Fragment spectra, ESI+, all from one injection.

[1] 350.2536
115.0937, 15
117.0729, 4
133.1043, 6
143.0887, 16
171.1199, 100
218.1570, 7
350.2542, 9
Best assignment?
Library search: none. Ranked ion formulas (unconfirmed): C21H36NOS+ (score 0.40, explains 82%). Retention time: 646 s.

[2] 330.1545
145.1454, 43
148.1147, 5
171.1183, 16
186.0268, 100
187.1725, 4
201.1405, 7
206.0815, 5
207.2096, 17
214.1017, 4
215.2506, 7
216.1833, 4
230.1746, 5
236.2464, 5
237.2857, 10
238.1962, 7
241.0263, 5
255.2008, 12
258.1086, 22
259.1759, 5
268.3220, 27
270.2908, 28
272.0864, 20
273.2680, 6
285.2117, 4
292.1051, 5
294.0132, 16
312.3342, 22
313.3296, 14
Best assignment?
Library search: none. Formula: undetermined. Low-mass fragments fit 171.1183 C13H15+, 145.1454 C6H17N4+. Retention time: 623 s.

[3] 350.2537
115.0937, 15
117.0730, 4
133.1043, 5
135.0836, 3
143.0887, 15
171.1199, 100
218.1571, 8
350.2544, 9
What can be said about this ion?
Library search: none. Ranked ion formulas (unconfirmed): C21H36NOS+ (score 0.33, explains 82%). Retention time: 690 s.

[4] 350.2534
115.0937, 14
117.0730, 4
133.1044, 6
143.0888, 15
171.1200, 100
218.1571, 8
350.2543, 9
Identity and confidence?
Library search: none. Ranked ion formulas (unconfirmed): C21H36NOS+ (score 0.45, explains 82%). Retention time: 620 s.

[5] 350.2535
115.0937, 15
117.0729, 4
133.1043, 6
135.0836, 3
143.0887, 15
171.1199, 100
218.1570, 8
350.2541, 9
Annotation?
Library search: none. Ranked ion formulas (unconfirmed): C21H36NOS+ (score 0.36, explains 82%). Retention time: 583 s.

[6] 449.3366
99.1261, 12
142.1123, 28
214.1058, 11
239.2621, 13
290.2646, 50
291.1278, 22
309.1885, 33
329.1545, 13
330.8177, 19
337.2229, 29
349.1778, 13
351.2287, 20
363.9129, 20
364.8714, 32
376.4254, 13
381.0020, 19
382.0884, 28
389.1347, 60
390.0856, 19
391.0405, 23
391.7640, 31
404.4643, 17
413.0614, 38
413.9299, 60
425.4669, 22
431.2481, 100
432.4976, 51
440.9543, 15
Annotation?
Tentative composition C26H45N2O4+. A better scan would help confirm this. Some main peaks are unassigned, so the spectrum may be mixed. Retention time: 719 s.

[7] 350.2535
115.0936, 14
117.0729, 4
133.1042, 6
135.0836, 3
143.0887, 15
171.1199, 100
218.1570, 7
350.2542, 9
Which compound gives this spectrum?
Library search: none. Ranked ion formulas (unconfirmed): C21H36NOS+ (score 0.45, explains 82%). Retention time: 637 s.

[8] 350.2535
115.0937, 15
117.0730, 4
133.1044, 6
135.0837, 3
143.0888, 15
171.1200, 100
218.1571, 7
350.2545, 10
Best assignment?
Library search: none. Ranked ion formulas (unconfirmed): C21H36NOS+ (score 0.41, explains 82%). Retention time: 727 s.

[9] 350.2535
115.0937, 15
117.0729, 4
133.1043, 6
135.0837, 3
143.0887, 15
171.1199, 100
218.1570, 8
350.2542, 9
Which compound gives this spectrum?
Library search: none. Ranked ion formulas (unconfirmed): C21H36NOS+ (score 0.39, explains 82%). Retention time: 655 s.

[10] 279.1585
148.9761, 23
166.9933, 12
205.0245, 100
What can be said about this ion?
The ion is C16H23O4+. A better scan would help confirm this. Some main peaks are unassigned, so the spectrum may be mixed. Retention time: 693 s.

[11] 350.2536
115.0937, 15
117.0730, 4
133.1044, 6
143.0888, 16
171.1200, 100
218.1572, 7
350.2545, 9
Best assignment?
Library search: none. Ranked ion formulas (unconfirmed): C21H36NOS+ (score 0.34, explains 82%). Retention time: 629 s.

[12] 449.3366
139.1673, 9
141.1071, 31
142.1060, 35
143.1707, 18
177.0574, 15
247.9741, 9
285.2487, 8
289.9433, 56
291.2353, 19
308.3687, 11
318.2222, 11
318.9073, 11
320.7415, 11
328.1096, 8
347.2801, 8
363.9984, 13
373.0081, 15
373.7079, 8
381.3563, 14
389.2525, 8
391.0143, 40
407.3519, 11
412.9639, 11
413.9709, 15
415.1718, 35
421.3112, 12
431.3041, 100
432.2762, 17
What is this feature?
Tentative composition C26H45N2O4+. A better scan would help confirm this. Some main peaks are unassigned, so the spectrum may be mixed. Retention time: 706 s.

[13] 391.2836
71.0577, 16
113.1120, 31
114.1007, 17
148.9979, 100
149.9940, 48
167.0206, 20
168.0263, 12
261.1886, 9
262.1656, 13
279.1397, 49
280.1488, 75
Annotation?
Tentative composition C24H39O4+. A better scan would help confirm this. Some main peaks are unassigned, so the spectrum may be mixed. Retention time: 718 s.

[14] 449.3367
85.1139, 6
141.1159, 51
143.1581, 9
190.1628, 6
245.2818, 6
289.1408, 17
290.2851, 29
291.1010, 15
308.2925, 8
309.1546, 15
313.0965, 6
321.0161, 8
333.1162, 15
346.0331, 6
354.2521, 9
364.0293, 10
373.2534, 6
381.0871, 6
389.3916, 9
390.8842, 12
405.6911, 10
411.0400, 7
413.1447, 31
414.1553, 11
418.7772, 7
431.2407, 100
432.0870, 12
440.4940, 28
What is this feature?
The ion is C26H45N2O4+. A better scan would help confirm this. Some main peaks are unassigned, so the spectrum may be mixed. Retention time: 681 s.

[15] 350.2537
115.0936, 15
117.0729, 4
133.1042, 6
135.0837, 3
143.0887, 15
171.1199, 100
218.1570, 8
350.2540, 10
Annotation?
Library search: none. Ranked ion formulas (unconfirmed): C21H36NOS+ (score 0.37, explains 82%). Retention time: 576 s.

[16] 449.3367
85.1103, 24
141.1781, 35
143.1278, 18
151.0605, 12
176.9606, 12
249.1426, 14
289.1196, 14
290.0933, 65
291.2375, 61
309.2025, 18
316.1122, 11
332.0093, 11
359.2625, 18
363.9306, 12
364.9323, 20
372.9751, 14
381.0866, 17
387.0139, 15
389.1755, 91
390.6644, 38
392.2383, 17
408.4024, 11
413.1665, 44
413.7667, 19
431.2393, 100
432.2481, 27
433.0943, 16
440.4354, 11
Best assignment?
Tentative composition C26H45N2O4+. A better scan would help confirm this. Some main peaks are unassigned, so the spectrum may be mixed. Retention time: 671 s.

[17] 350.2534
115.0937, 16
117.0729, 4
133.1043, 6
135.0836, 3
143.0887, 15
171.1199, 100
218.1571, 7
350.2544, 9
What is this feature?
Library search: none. Ranked ion formulas (unconfirmed): C21H36NOS+ (score 0.43, explains 82%). Retention time: 715 s.

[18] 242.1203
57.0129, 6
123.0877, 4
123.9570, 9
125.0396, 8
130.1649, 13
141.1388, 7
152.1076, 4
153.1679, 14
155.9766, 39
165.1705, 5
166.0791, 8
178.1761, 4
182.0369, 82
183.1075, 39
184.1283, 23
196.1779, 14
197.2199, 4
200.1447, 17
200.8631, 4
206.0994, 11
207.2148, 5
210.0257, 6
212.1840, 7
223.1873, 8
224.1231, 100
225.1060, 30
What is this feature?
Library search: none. Formula: undetermined. Precursor loses 2 H2O to 206.0994. Retention time: 725 s.

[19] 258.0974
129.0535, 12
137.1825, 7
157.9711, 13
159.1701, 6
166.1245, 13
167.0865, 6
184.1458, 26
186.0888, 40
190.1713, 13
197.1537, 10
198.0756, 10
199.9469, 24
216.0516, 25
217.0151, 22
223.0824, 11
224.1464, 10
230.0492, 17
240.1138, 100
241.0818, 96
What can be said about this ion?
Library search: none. Formula: undetermined. Precursor loses C3H6 to 216.0516, C2H4O2 to 198.0756, C5H7NO3 to 129.0535. Retention time: 626 s.

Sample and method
Acquired on: LTQ Velos ETD
Study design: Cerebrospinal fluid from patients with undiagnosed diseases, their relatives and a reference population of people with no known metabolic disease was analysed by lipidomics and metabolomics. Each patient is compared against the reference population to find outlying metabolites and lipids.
Method: LC-MS/MS lipidomics, positive mode
Run type: blank
Data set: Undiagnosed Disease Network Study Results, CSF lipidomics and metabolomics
